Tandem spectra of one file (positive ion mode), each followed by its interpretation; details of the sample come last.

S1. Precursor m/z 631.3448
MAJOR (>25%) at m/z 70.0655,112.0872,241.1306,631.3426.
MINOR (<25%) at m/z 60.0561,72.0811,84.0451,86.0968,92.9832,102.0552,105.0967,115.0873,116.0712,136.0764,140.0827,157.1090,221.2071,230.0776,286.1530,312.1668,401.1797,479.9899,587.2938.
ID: C26H47N8O10+; most likely C26H46N8O10 as [M+H]+. No structure assigned. This scan alone may not settle the call. Estimated probability 0.83. tR 3.6 min.
Annotated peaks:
  631.3426 precursor
  401.1797 C15H25N6O7+
  286.1530 C11H20N5O4+
  241.1306 C10H17N4O3+
  230.0776 C8H12N3O5+
  157.1090 C6H13N4O+
  140.0827 C6H10N3O+
  136.0764 C8H10NO+
  116.0712 C5H10NO2+
  115.0873 C5H11N2O+
  112.0872 C5H10N3+
  102.0552 C4H8NO2+
  86.0968 C5H12N+
  84.0451 C4H6NO+
  72.0811 C4H10N+
  70.0655 C4H8N+

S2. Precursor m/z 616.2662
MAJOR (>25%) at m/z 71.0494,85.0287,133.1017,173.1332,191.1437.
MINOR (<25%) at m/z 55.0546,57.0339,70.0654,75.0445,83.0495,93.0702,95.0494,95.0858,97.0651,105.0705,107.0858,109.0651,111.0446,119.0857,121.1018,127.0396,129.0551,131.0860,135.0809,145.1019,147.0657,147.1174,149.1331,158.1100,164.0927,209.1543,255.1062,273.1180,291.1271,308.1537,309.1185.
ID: Tentative composition C25H46NO14S+. Estimated probability 0.65. tR 3.4 min.
Annotated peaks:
  308.1537 C13H26NO5S+
  291.1271 C13H23O5S+
  255.1062 C13H19O3S+
  209.1543 C13H21O2+
  191.1437 C13H19O+
  173.1332 C13H17+
  164.0927 C6H14NO4+
  147.0657 C6H11O4+
  133.1017 C10H13+
  131.0860 C10H11+
  129.0551 C6H9O3+
  111.0446 C6H7O2+
  105.0705 C8H9+
  85.0287 C4H5O2+
  83.0495 C5H7O+
  71.0494 C4H7O+
  57.0339 C3H5O+

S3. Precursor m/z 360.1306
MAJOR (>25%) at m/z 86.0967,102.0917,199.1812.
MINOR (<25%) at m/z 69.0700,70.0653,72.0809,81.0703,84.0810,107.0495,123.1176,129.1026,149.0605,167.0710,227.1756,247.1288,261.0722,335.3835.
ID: Fragments with one fitting formula: 107.0495 C7H7O+, 102.0917 C5H12NO+, 86.0967 C5H12N+, 84.0810 C5H10N+, 81.0703 C6H9+, 72.0809 C4H10N+, 70.0653 C4H8N+, 69.0700 C5H9+. Possible markers: 86.0967 (leucine or isoleucine immonium). tR 3.4 min.

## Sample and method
Source: Mus musculus
Acquired on: Q Exactive
Dataset: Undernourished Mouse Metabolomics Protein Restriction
